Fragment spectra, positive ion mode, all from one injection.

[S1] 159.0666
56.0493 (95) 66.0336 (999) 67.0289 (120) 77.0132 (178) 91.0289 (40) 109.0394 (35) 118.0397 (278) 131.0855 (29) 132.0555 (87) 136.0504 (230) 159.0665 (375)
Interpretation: Best ion formula, uncertain: C8H7N4+. Elutes at 684 s.
Assigned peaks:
  66.0336: C4H4N+ (loss of C4H3N3)
  67.0289: C3H3N2+ (loss of C5H4N2)
  77.0132: C4HN2+ (loss of C4H6N2)
  91.0289: C5H3N2+ (loss of C3H4N2)
  118.0397: C6H4N3+ (loss of C2H3N)
  132.0555: C7H6N3+ (loss of HCN)
  159.0665: C8H7N4+ precursor

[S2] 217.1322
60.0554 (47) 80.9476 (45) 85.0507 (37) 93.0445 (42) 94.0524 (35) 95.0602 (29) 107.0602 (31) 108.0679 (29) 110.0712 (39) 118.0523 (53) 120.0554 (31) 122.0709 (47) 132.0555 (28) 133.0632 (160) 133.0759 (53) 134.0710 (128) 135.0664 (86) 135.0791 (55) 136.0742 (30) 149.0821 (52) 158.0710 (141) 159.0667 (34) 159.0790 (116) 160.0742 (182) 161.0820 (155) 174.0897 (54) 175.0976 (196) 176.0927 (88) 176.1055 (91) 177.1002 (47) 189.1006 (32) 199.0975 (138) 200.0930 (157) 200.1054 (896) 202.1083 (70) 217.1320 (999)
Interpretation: Mass differences fit NH3 to 200.1054. Low-mass fragments fit 161.0820 C8H9N4+, 158.0710 C9H8N3+, 149.0821 C7H9N4+, 133.0759 C8H9N2+. Elutes at 718 s.

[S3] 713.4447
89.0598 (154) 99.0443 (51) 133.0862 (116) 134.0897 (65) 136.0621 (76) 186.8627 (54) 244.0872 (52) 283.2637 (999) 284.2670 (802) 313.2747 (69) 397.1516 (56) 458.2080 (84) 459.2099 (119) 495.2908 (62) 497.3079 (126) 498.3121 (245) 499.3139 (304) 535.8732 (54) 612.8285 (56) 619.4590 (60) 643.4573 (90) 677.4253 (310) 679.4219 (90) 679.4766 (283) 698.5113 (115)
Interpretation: Low-mass fragments fit 99.0443 C5H7O2+, 89.0598 C4H9O2+. Elutes at 700 s.

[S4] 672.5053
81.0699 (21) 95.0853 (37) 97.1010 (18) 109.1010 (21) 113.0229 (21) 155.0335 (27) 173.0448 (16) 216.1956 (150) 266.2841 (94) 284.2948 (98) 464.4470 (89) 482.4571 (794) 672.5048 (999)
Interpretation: Best ion formula, uncertain: C37H70NO9+. Another ion of the same compound would help confirm this. Elutes at 766 s.
Assigned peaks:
  95.0853: C7H11+
  216.1956: C12H26NO2+
  266.2841: C18H36N+
  284.2948: C18H38NO+
  482.4571: C30H60NO3+
  672.5048: C37H70NO9+ precursor

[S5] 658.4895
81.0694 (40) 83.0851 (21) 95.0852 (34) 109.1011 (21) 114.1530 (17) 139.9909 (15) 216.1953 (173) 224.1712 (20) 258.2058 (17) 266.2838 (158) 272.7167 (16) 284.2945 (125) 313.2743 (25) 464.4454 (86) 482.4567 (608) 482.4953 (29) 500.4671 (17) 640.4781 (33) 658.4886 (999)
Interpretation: Best ion formula, uncertain: C36H68NO9+. Elutes at 762 s.
Assigned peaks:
  81.0694: C6H9+
  95.0852: C7H11+
  216.1953: C12H26NO2+
  266.2838: C18H36N+
  284.2945: C18H38NO+
  464.4454: C30H58NO2+
  482.4567: C30H60NO3+
  640.4781: C36H66NO8+ (loss of H2O)
  658.4886: C36H68NO9+ precursor

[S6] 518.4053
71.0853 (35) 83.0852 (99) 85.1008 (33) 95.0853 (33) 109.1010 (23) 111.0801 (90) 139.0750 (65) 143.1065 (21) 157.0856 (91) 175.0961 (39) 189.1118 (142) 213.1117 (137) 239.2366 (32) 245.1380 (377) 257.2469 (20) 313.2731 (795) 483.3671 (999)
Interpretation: Best ion formula, uncertain: C28H56NO7+. Elutes at 733 s.
Assigned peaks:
  83.0852: C6H11+
  111.0801: C7H11O+
  139.0750: C8H11O2+
  157.0856: C8H13O3+
  189.1118: C9H17O4+
  213.1117: C11H17O4+
  245.1380: C12H21O5+
  313.2731: C19H37O3+
  483.3671: C28H51O6+ (loss of H2O + NH3)

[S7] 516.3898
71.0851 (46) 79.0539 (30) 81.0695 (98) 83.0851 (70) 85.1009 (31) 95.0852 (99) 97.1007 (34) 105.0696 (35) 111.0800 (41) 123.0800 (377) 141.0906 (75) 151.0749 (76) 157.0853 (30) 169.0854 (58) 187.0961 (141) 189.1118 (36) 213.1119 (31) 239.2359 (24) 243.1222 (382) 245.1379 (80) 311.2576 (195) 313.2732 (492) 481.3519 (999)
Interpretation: Best ion formula, uncertain: C28H54NO7+. Elutes at 694 s.
Assigned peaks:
  71.0851: C5H11+
  81.0695: C6H9+
  83.0851: C6H11+
  95.0852: C7H11+
  111.0800: C7H11O+
  123.0800: C8H11O+
  141.0906: C8H13O2+
  151.0749: C9H11O2+
  169.0854: C9H13O3+
  187.0961: C9H15O4+
  243.1222: C12H19O5+
  245.1379: C12H21O5+
  311.2576: C19H35O3+
  313.2732: C19H37O3+
  481.3519: C28H49O6+ (loss of H2O + NH3)

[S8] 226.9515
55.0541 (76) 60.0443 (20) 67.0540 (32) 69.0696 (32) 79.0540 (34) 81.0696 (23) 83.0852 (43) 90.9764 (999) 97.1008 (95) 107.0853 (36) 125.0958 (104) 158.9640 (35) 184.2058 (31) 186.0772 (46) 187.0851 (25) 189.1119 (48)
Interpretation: Unknown. Elutes at 753 s.

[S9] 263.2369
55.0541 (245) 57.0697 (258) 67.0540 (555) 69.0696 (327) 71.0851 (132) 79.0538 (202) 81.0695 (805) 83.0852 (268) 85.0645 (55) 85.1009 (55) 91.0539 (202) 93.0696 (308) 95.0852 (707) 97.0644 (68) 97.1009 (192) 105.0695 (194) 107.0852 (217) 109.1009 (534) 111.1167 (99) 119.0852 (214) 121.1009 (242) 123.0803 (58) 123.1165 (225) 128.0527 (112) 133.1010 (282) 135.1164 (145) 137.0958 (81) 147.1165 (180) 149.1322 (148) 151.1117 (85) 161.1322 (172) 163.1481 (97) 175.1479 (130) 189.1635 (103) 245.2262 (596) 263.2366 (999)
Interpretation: The ion is C18H31O+. Likely class: Fatty Acyls. Elutes at 732 s.
Assigned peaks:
  55.0541: C4H7+
  57.0697: C4H9+
  67.0540: C5H7+
  69.0696: C5H9+
  71.0851: C5H11+
  79.0538: C6H7+
  81.0695: C6H9+
  83.0852: C6H11+
  85.0645: C5H9O+
  85.1009: C6H13+
  91.0539: C7H7+
  93.0696: C7H9+
  95.0852: C7H11+
  97.0644: C6H9O+
  97.1009: C7H13+
  105.0695: C8H9+
  107.0852: C8H11+
  109.1009: C8H13+
  111.1167: C8H15+
  119.0852: C9H11+
  121.1009: C9H13+
  123.0803: C8H11O+
  123.1165: C9H15+
  133.1010: C10H13+
  135.1164: C10H15+
  137.0958: C9H13O+
  147.1165: C11H15+
  149.1322: C11H17+
  151.1117: C10H15O+
  161.1322: C12H17+
  163.1481: C12H19+
  175.1479: C13H19+ (loss of C5H12O)
  189.1635: C14H21+ (loss of C4H10O)
  245.2262: C18H29+ (loss of H2O)
  263.2366: C18H31O+ precursor

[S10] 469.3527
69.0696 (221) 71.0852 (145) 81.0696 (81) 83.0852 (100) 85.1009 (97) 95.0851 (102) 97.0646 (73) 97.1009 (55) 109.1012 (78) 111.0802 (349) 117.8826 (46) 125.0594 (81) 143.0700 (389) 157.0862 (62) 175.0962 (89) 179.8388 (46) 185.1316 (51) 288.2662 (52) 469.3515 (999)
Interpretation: Best ion formula, uncertain: C27H49O6+. Elutes at 721 s.
Assigned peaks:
  69.0696: C5H9+
  71.0852: C5H11+
  81.0696: C6H9+
  83.0852: C6H11+
  85.1009: C6H13+
  95.0851: C7H11+
  97.0646: C6H9O+
  97.1009: C7H13+
  109.1012: C8H13+
  111.0802: C7H11O+
  125.0594: C7H9O2+
  143.0700: C7H11O3+
  157.0862: C8H13O3+
  175.0962: C8H15O4+
  185.1316: C14H17+
  469.3515: C27H49O6+ precursor

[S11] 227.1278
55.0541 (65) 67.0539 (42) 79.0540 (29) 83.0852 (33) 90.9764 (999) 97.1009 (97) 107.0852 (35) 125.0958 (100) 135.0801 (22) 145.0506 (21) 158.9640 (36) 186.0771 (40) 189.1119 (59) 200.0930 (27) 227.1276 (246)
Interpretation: Best ion formula, uncertain: C12H19O4+. This spectrum alone may not be enough to confirm it. Much of the strong signal is not assigned to this ion. Elutes at 752 s.

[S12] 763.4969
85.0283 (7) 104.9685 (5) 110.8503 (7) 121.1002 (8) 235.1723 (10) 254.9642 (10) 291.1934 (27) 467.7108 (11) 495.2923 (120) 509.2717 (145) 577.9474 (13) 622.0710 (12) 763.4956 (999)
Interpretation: Best ion formula, uncertain: C41H72NaO11+. Elutes at 730 s.
Assigned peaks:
  85.0283: C4H5O2+
  121.1002: C9H13+
  291.1934: C16H28NaO3+
  495.2923: C25H44NaO8+
  509.2717: C25H42NaO9+
  763.4956: C41H72NaO11+ precursor

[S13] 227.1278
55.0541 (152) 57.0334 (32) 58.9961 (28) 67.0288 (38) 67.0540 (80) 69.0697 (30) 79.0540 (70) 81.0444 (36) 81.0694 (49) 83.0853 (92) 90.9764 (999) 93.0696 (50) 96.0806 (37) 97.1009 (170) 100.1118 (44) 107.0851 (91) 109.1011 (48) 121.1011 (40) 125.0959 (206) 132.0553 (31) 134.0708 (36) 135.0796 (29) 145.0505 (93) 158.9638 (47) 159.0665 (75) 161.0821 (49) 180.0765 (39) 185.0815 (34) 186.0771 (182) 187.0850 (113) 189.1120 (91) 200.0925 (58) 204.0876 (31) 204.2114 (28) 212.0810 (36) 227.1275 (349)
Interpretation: Best ion formula, uncertain: C12H19O4+. This spectrum alone may not be enough to confirm it. Much of the strong signal is not assigned to this ion. Elutes at 701 s.

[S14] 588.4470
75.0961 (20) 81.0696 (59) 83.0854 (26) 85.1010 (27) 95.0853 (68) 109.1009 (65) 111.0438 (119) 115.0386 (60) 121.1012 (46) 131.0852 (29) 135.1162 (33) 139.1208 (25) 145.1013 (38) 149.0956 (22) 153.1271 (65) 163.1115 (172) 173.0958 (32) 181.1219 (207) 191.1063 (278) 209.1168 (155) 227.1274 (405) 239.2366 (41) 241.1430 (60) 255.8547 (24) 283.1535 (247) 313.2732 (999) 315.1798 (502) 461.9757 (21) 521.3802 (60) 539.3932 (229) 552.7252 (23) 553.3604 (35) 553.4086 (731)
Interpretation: [M+NH4]+ of C32H58O8; a weak lead is CCCCCCCCCCCC(=O)OCC(COC(=O)CCCCCCCCCCC)OC(=O)CCC(=O)OC or something close to it. Elutes at 728 s.
Assigned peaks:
  81.0696: C6H9+
  95.0853: C7H11+
  109.1009: C8H13+
  111.0438: C6H7O2+
  115.0386: C5H7O3+
  121.1012: C9H13+
  153.1271: C10H17O+
  163.1115: C11H15O+
  181.1219: C11H17O2+
  191.1063: C12H15O2+
  209.1168: C12H17O3+
  227.1274: C12H19O4+
  239.2366: C16H31O+
  241.1430: C13H21O4+
  283.1535: C15H23O5+
  313.2732: C19H37O3+
  315.1798: C16H27O6+
  539.3932: C31H55O7+ (loss of CH7NO)
  553.4086: C32H57O7+ (loss of H2O + NH3)

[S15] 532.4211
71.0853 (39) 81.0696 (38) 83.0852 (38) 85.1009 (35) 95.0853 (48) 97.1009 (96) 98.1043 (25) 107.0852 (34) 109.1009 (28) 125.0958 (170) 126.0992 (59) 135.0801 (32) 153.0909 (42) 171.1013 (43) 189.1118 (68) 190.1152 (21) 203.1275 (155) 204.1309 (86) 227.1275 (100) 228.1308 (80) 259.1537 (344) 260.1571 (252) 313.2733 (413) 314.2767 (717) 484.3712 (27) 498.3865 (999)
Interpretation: The ion is C29H58NO7+. Much of the strong signal is not assigned to this ion. Elutes at 750 s.

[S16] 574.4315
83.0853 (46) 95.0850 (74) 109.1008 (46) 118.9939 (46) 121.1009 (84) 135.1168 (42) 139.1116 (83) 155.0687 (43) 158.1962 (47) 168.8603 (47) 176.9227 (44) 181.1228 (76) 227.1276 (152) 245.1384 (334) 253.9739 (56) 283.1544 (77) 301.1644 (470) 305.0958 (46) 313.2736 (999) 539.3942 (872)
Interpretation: Mass differences fit H2O + NH3 to 539.3942. Candidate ion formulas, none certain: C31H60NO8+ (74% of fragment height). Under C31H60NO8+: assigned ions: 539.3942 C31H55O7+, 313.2736 C19H37O3+, 301.1644 C15H25O6+, 283.1544 C15H23O5+, 245.1384 C12H21O5+, 227.1276 C12H19O4+, 181.1228 C11H17O2+, 139.1116 C9H15O+, 135.1168 C10H15+, 121.1009 C9H13+, 109.1008 C8H13+, 95.0850 C7H11+, 83.0853 C6H11+. Elutes at 692 s.

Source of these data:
MS platform: Orbitrap Fusion Lumos
Material: algal extract
Method: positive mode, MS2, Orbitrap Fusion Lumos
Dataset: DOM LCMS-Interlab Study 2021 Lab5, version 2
